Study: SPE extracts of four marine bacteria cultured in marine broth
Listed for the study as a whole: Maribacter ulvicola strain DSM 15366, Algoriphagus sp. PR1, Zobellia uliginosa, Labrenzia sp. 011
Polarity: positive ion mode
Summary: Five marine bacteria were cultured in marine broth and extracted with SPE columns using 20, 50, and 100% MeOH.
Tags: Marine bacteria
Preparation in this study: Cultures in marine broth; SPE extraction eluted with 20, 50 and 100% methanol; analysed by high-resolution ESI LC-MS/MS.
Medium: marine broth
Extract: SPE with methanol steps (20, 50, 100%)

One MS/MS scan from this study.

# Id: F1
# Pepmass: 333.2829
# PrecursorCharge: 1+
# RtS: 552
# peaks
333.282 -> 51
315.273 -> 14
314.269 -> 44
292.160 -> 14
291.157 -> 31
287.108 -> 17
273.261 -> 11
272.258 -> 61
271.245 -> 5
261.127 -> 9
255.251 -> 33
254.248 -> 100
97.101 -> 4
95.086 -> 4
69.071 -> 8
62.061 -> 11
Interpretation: Fragments with one fitting formula: 69.071 C5H9+, 62.061 C2H8NO+.
